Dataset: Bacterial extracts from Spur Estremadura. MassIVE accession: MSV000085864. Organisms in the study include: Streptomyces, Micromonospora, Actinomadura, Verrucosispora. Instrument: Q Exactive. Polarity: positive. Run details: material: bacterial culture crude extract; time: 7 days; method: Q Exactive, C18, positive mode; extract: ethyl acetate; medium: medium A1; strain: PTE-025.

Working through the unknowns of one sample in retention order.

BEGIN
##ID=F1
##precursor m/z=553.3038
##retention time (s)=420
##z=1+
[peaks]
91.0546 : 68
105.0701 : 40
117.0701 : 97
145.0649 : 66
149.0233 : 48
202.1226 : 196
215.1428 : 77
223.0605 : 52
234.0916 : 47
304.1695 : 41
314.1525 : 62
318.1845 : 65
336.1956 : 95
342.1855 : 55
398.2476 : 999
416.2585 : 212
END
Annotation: Low-mass fragments fit 117.0701 C9H9+, 91.0546 C7H7+.

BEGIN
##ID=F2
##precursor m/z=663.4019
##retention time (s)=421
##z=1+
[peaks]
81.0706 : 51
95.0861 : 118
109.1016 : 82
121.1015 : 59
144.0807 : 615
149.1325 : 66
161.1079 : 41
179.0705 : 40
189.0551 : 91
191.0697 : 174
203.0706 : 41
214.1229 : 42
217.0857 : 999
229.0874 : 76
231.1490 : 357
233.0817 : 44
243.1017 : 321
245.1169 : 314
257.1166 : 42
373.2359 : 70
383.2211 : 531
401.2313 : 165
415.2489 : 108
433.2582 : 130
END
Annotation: Low-mass fragments fit 149.1325 C11H17+, 144.0807 C10H10N+, 121.1015 C9H13+, 109.1016 C8H13+, 95.0861 C7H11+, 81.0706 C6H9+.

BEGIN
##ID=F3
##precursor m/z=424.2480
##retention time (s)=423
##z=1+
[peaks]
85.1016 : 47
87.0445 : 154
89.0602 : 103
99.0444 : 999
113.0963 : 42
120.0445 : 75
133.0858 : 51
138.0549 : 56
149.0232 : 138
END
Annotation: Ion formula probably C26H34NO4+.
Annotated peaks: 149.0232 C8H5O3+; 138.0549 C7H8NO2+; 120.0445 C7H6NO+; 113.0963 C7H13O+; 99.0444 C5H7O2+; 87.0445 C4H7O2+; 85.1016 C6H13+

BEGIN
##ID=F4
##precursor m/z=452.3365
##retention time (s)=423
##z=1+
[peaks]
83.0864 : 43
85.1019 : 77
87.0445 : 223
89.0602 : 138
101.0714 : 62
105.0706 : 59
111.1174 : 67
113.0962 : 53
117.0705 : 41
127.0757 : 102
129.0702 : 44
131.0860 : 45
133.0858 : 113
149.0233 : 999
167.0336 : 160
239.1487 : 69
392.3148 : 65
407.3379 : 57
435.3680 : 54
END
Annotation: Ion formula probably C26H46NO5+.
Annotated peaks: 392.3148 C24H42NO3+ (loss of C2H4O2); 167.0336 C8H7O4+; 149.0233 C8H5O3+; 131.0860 C10H11+; 129.0702 C10H9+; 127.0757 C7H11O2+; 117.0705 C9H9+; 113.0962 C7H13O+; 111.1174 C8H15+; 105.0706 C8H9+; 87.0445 C4H7O2+; 85.1019 C6H13+; 83.0864 C6H11+

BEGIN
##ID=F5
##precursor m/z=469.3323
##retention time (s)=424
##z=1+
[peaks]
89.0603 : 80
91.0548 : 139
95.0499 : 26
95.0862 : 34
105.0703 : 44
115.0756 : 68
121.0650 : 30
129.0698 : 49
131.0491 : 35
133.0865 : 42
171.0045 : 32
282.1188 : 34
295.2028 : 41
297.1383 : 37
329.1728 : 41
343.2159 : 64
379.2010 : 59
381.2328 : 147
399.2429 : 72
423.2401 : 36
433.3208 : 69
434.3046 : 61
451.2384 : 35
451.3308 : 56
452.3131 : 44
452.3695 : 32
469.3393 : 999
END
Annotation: Low-mass fragments fit 133.0865 C6H13O3+, 129.0698 C10H9+, 105.0703 C8H9+, 95.0862 C7H11+, 95.0499 C6H7O+, 91.0548 C7H7+, 89.0603 C4H9O2+.

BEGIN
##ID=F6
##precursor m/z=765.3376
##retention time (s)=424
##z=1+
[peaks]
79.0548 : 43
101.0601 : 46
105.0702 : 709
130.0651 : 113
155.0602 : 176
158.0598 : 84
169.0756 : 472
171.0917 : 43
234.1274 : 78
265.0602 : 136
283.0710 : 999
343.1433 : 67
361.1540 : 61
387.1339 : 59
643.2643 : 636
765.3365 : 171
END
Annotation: Low-mass fragments fit 130.0651 C9H8N+, 105.0702 C8H9+.

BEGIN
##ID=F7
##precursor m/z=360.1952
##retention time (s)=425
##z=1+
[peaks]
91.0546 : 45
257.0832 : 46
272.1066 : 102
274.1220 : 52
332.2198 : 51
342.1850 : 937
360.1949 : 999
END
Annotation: C22H27NNaO2+; most likely C22H27NO2 as [M+Na]+. No structure assigned. This ion alone may not settle the call.
Annotated peaks: 360.1949 C22H27NNaO2+ (precursor); 342.1850 C22H25NNaO+ (loss of H2O); 91.0546 C7H7+

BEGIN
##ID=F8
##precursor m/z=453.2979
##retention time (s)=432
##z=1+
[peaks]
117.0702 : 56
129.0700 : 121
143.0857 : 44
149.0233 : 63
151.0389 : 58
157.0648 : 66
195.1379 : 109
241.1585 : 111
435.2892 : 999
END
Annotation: Losses from the precursor: H2O to 435.2892. Candidate ion formulas, none certain: C29H41O4+ 0.74; C27H42NaO4+ 0.22. Under C29H41O4+: assigned ions: 435.2892 C29H39O3+, 241.1585 C17H21O+, 195.1379 C12H19O2+, 157.0648 C11H9O+, 151.0389 C8H7O3+, 149.0233 C8H5O3+, 143.0857 C11H11+, 129.0700 C10H9+, 117.0702 C9H9+. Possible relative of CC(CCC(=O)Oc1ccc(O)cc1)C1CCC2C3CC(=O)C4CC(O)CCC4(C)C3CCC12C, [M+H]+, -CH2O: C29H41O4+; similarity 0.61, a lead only.

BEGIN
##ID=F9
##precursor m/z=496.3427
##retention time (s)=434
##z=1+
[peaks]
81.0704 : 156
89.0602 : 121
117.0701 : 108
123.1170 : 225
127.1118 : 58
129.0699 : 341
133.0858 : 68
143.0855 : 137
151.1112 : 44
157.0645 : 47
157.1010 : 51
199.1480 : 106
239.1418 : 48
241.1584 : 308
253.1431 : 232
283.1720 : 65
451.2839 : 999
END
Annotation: Ion formula probably C31H46NO4+. The call may need more than this one scan.
Annotated peaks: 451.2839 C29H39O4+ (loss of C2H7N); 253.1431 C14H21O4+; 241.1584 C17H21O+; 199.1480 C15H19+; 157.1010 C12H13+; 157.0645 C11H9O+; 151.1112 C10H15O+; 143.0855 C11H11+; 129.0699 C10H9+; 127.1118 C8H15O+; 123.1170 C9H15+; 117.0701 C9H9+; 81.0704 C6H9+

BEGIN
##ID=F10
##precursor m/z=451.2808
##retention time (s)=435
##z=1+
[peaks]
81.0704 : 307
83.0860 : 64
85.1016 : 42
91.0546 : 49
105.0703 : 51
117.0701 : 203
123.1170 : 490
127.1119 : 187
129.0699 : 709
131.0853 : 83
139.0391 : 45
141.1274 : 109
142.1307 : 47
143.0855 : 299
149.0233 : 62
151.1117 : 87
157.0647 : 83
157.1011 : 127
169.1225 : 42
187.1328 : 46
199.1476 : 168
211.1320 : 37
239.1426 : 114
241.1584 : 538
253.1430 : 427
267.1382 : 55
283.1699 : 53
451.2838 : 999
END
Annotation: Low-mass fragments fit 157.1011 C12H13+, 143.0855 C11H11+, 131.0853 C10H11+, 129.0699 C10H9+, 123.1170 C9H15+, 117.0701 C9H9+, 105.0703 C8H9+, 91.0546 C7H7+, 85.1016 C6H13+, 83.0860 C6H11+, 81.0704 C6H9+. Candidate ion formulas, none certain: C24H39N2O6+ 0.35.

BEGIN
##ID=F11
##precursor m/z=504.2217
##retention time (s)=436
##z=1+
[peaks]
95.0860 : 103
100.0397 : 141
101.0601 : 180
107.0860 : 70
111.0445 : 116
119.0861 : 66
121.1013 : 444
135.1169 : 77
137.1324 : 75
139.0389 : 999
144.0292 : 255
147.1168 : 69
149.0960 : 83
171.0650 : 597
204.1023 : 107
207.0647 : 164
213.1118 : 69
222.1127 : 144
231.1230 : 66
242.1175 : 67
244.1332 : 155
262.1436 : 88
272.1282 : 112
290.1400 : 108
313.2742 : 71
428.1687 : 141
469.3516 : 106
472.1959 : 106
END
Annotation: Ion formula probably C26H34NO9+.
Possible structures for C26H33NO9 [M+H]+ (probability): 0.17 Antibiotic BU-2313 B, COC(=O)C1C(C)OC2(C)CC(=O)C3OC12OC(C(C)C=C(C)C=CC(O)=C1C(=O)CNC1=O)C3C; 0.15 COC(=O)C1C(C)OC2C(C)C(=O)C3OC21OC(C(C)C=C(C)C=CC(O)=C1C(=O)CNC1=O)C3C; 0.05 COC(=O)C(C)C1OC12CC(=O)C1OC2(C)OC(C(C)C=C(C)C=CC(=O)C2=C(O)NCC2=O)C1C; 0.63 none of these
Annotated peaks: 472.1959 C25H30NO8+ (loss of CH4O); 428.1687 C23H26NO7+ (loss of C3H8O2); 290.1400 C16H20NO4+; 272.1282 C16H18NO3+; 262.1436 C15H20NO3+; 244.1332 C15H18NO2+; 242.1175 C15H16NO2+; 231.1230 C11H19O5+; 222.1127 C12H16NO3+; 213.1118 C11H17O4+; 207.0647 C11H11O4+; 204.1023 C12H14NO2+; 171.0650 C8H11O4+; 149.0960 C10H13O+; 147.1168 C11H15+; 144.0292 C5H6NO4+; 139.0389 C7H7O3+; 137.1324 C10H17+; 135.1169 C10H15+; 121.1013 C9H13+; 119.0861 C9H11+; 111.0445 C6H7O2+; 107.0860 C8H11+; 101.0601 C5H9O2+; 100.0397 C4H6NO2+; 95.0860 C7H11+

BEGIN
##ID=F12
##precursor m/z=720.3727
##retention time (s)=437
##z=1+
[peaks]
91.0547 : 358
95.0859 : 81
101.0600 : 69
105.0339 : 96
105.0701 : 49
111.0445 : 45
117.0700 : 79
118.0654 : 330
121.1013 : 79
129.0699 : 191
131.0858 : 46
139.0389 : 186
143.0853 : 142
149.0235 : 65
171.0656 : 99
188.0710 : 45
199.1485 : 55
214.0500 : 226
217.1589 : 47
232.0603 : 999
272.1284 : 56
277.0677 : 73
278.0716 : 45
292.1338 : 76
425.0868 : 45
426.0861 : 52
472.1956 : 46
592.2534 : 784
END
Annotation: Low-mass fragments fit 143.0853 C11H11+, 129.0699 C10H9+, 121.1013 C9H13+, 118.0654 C8H8N+, 117.0700 C9H9+, 101.0600 C5H9O2+, 95.0859 C7H11+, 91.0547 C7H7+. Candidate ion formulas, none certain: C41H54NO10+ 0.19.

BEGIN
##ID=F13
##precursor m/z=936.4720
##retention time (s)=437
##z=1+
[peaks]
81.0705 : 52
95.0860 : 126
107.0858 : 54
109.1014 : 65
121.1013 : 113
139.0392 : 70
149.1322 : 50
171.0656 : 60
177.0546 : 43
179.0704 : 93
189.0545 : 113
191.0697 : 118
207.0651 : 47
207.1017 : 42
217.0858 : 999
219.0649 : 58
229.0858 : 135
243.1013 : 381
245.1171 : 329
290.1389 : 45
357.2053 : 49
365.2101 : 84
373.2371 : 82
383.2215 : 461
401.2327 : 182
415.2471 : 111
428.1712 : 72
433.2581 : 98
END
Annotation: Low-mass fragments fit 149.1322 C11H17+, 121.1013 C9H13+, 109.1014 C8H13+, 107.0858 C8H11+, 95.0860 C7H11+, 81.0705 C6H9+.

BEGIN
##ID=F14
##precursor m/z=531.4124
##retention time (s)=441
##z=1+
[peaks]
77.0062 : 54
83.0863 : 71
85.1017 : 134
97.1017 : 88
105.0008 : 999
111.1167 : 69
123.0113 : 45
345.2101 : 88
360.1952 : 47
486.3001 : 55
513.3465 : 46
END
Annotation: Low-mass fragments fit 111.1167 C8H15+, 97.1017 C7H13+, 85.1017 C6H13+, 83.0863 C6H11+.

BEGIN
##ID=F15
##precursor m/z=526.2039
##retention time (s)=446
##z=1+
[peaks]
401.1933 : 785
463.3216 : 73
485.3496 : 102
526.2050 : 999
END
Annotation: Ion formula probably C26H33NNaO9+. This ion alone may not settle the call.
Annotated peaks: 526.2050 C26H33NNaO9+ (precursor); 401.1933 C21H30NaO6+ (loss of C5H3NO3)

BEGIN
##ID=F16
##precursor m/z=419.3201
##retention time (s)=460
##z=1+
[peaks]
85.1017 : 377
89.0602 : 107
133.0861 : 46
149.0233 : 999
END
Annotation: Low-mass fragments fit 89.0602 C4H9O2+, 85.1017 C6H13+. Candidate ion formulas, none certain: C23H47O4S+ 0.20.

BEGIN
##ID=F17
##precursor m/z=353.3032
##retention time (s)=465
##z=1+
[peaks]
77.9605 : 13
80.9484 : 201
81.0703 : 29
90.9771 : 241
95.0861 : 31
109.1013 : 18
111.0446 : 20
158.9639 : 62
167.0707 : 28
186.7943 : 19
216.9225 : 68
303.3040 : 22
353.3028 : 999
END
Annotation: Low-mass fragments fit 111.0446 C6H7O2+, 109.1013 C8H13+, 95.0861 C7H11+, 81.0703 C6H9+.

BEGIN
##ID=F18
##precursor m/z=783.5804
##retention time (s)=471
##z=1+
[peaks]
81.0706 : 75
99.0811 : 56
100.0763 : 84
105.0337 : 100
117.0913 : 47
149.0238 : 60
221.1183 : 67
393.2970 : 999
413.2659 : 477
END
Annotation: Low-mass fragments fit 100.0763 C5H10NO+, 99.0811 C6H11O+, 81.0706 C6H9+.

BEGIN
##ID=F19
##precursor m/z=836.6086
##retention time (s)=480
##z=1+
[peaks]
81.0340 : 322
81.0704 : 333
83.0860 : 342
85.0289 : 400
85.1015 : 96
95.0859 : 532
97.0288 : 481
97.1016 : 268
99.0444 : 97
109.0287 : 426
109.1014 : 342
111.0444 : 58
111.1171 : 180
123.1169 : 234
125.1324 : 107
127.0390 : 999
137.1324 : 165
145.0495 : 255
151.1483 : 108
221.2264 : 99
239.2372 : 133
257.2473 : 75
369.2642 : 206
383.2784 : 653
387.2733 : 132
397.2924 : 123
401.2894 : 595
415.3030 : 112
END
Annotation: C44H86NO13+; most likely C44H82O13 as [M+NH4]+. No structure assigned. Class: Saccharolipids.
Possible structures for C44H82O13 [M+NH4]+ (probability): 0.10 alpha,alpha'-Trehalose 6,6'-dipalmitate, CCCCCCCCCCCCCCCC(=O)OCC1OC(OC2OC(COC(=O)CCCCCCCCCCCCCCC)C(O)C(O)C2O)C(O)C(O)C1O; 0.04 CCCCCCCCCCCCCCCC(=O)OCC1OC(CO)(OC2OC(CO)C(O)C(O)C2O)C(O)C1OC(=O)CCCCCCCCCCCCCCC; 0.03 CCCCCCCCCCCCCCCC(=O)OCC1OC(COC(=O)CCCCCCCCCCCCCCC)(OC2OC(CO)C(O)C(O)C2O)C(O)C1O; 0.83 none of these
Annotated peaks: 401.2894 C22H41O6+; 387.2733 C21H39O6+; 383.2784 C22H39O5+; 369.2642 C21H37O5+; 257.2473 C16H33O2+; 239.2372 C16H31O+; 221.2264 C16H29+; 151.1483 C11H19+; 145.0495 C6H9O4+; 137.1324 C10H17+; 127.0390 C6H7O3+; 125.1324 C9H17+; 123.1169 C9H15+; 111.1171 C8H15+; 111.0444 C6H7O2+; 109.1014 C8H13+; 109.0287 C6H5O2+; 99.0444 C5H7O2+; 97.1016 C7H13+; 97.0288 C5H5O2+; 95.0859 C7H11+; 85.1015 C6H13+; 85.0289 C4H5O2+; 83.0860 C6H11+; 81.0704 C6H9+; 81.0340 C5H5O+
